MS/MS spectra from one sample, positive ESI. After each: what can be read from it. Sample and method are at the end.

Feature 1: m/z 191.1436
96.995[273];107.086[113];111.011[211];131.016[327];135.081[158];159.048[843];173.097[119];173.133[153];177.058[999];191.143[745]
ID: Tentative composition C13H19O+. Some main peaks are unassigned, so the spectrum may be mixed. RT = 15.2 min

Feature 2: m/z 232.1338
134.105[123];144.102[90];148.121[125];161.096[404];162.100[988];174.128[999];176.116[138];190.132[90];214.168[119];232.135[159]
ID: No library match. Formula: undetermined. By mass alone: 174.128 C12H16N+. RT = 15.2 min

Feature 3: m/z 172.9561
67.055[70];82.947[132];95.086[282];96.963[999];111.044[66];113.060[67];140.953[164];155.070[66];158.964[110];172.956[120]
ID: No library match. Formula: undetermined. RT = 15.3 min

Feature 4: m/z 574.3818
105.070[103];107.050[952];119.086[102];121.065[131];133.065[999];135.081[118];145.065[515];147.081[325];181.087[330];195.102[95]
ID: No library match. Candidate ion formulas, none certain: C26H56NO12+, score 0.33. By mass alone: 135.081 C9H11O+, 121.065 C8H9O+, 119.086 C9H11+, 107.050 C7H7O+, 105.070 C8H9+. RT = 15.4 min

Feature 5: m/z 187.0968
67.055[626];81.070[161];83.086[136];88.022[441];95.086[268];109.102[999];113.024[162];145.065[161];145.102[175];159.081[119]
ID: C9H15O4+; most likely C9H14O4 as [M+H]+. No structure assigned. RT = 15.5 min.
Peak formulas, by exact mass: 113.024 C5H5O3+ loss of C4H10O; 109.102 C8H13+ loss of CH2O4; 95.086 C7H11+ loss of C2H4O4; 83.086 C6H11+; 81.070 C6H9+; 67.055 C5H7+

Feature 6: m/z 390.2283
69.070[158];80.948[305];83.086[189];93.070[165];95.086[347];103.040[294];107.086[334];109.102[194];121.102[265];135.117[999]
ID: Tentative composition C22H32NO5+. RT = 15.6 min.
Peak formulas, by exact mass: 135.117 C10H15+; 121.102 C9H13+; 109.102 C8H13+; 107.086 C8H11+; 103.040 C4H7O3+; 95.086 C7H11+; 93.070 C7H9+; 83.086 C6H11+; 69.070 C5H9+

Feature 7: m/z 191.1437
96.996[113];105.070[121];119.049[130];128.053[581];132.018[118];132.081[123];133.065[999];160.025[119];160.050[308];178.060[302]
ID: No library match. Formula: undetermined. By mass alone: 132.081 C9H10N+, 119.049 C8H7O+, 105.070 C8H9+. RT = 15.8 min

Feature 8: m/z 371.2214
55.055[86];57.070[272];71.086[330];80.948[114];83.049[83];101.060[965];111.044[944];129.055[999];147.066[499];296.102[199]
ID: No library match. Candidate ion formulas, none certain: C16H36O7P+, score 0.08. By mass alone: 147.066 C6H11O4+, 129.055 C6H9O3+, 111.044 C6H7O2+, 101.060 C5H9O2+, 83.049 C5H7O+, 71.086 C5H11+, 57.070 C4H9+, 55.055 C4H7+. RT = 15.8 min

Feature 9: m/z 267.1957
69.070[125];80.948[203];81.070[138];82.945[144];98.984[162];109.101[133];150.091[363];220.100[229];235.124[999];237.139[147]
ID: Tentative composition C16H27O3+. This scan alone may not settle the call. RT = 16.0 min

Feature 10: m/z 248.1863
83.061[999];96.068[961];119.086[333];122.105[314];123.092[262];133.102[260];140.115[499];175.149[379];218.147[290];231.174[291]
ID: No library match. Formula: undetermined. By mass alone: 123.092 C7H11N2+, 83.061 C4H7N2+. RT = 16.0 min

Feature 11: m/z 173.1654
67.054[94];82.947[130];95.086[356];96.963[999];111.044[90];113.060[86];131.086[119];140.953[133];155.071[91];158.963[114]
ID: C9H21N2O+; most likely C9H20N2O as [M+H]+. No structure assigned. RT = 16.1 min

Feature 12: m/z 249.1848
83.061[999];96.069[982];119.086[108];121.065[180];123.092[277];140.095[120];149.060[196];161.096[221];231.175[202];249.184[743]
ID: Tentative composition C16H25O2+. This scan alone may not settle the call. RT = 16.1 min

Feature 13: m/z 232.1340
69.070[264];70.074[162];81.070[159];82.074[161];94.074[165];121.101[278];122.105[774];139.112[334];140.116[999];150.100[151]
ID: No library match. Formula: undetermined. By mass alone: 139.112 C9H15O+, 121.101 C9H13+, 81.070 C6H9+, 69.070 C5H9+. RT = 16.1 min

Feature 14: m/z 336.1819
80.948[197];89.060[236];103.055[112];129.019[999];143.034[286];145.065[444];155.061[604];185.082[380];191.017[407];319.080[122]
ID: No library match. Formula: undetermined. By mass alone: 143.034 C6H7O4+, 129.019 C5H5O4+, 103.055 C8H7+, 89.060 C4H9O2+. Often a marker: 89.060 (polyethylene glycol unit); isomers are possible. RT = 16.2 min

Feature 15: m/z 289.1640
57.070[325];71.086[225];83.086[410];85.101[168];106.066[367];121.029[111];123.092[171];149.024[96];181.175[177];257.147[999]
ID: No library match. Formula: undetermined. By mass alone: 123.092 C7H11N2+, 106.066 C7H8N+, 85.101 C6H13+, 83.086 C6H11+, 71.086 C5H11+, 57.070 C4H9+. RT = 16.2 min

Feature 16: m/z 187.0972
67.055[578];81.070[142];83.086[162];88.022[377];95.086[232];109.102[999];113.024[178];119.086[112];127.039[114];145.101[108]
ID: C9H15O4+; most likely C9H14O4 as [M+H]+. No structure assigned. RT = 16.3 min.
Peak formulas, by exact mass: 127.039 C6H7O3+ loss of C3H8O; 113.024 C5H5O3+ loss of C4H10O; 109.102 C8H13+ loss of CH2O4; 95.086 C7H11+ loss of C2H4O4; 83.086 C6H11+; 81.070 C6H9+; 67.055 C5H7+

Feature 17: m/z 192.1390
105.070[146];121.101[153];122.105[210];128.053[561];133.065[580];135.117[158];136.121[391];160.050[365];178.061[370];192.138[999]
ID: C12H18NO+; most likely C12H17NO as [M+H]+. No structure assigned. RT = 16.4 min

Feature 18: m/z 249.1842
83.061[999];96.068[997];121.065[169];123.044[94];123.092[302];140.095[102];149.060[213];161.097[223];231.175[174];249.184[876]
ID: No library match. Formula: undetermined. Mass differences fit H2O to 231.175. By mass alone: 123.044 C7H7O2+, 121.065 C8H9O+. RT = 16.5 min

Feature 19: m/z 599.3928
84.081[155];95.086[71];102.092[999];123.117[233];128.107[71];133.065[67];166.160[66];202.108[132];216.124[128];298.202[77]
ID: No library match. Candidate ion formulas, none certain: C31H55N2O9+, score 0.09. By mass alone: 166.160 C11H20N+, 128.107 C7H14NO+, 123.117 C9H15+, 102.092 C5H12NO+, 95.086 C7H11+, 84.081 C5H10N+. Often a marker: 84.081 (lysine or pipecolate immonium); isomers are possible. RT = 16.5 min

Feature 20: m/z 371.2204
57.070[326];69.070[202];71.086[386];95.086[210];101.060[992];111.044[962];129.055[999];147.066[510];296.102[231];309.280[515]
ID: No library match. Candidate ion formulas, none certain: C16H36O7P+, score 0.19. By mass alone: 147.066 C6H11O4+, 129.055 C6H9O3+, 111.044 C6H7O2+, 101.060 C5H9O2+, 95.086 C7H11+, 71.086 C5H11+, 69.070 C5H9+, 57.070 C4H9+. RT = 16.6 min

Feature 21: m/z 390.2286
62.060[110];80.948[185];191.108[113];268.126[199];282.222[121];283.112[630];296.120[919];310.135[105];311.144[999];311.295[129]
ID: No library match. Formula: undetermined. By mass alone: 62.060 C2H8NO+. RT = 16.9 min

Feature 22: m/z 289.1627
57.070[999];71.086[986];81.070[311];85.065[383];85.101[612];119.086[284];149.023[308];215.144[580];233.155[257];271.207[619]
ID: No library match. Formula: undetermined. By mass alone: 119.086 C9H11+, 85.101 C6H13+, 85.065 C5H9O+, 81.070 C6H9+, 71.086 C5H11+, 57.070 C4H9+. RT = 16.9 min

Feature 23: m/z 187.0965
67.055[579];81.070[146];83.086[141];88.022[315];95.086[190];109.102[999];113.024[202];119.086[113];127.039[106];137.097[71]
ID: C9H15O4+; most likely C9H14O4 as [M+H]+. No structure assigned. RT = 17.2 min.
Peak formulas, by exact mass: 127.039 C6H7O3+ loss of C3H8O; 113.024 C5H5O3+ loss of C4H10O; 109.102 C8H13+ loss of CH2O4; 95.086 C7H11+ loss of C2H4O4; 83.086 C6H11+; 81.070 C6H9+; 67.055 C5H7+

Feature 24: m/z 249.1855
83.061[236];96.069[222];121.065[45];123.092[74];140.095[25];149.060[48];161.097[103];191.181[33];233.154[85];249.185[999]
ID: Ion formula C16H25O2+; adduct and structure open. This scan alone may not settle the call. RT = 17.6 min

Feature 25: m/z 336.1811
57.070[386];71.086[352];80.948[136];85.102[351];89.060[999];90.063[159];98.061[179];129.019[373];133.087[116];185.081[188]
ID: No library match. Candidate ion formulas, none certain: C18H26NO5+, score 0.51. Assuming C18H26NO5+: fragments: 185.081 C9H13O4+, 129.019 C5H5O4+, 98.061 C5H8NO+, 85.102 C6H13+, 71.086 C5H11+, 57.070 C4H9+. RT = 17.7 min

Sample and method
Instrument: Q Exactive
Study design: Swiss wastewater treatment plant effluent samples were measured by LC-HRMS/MS for retrospective non-target analysis in regulatory water monitoring. Samples come from many plants collected in two different weeks.
Preparation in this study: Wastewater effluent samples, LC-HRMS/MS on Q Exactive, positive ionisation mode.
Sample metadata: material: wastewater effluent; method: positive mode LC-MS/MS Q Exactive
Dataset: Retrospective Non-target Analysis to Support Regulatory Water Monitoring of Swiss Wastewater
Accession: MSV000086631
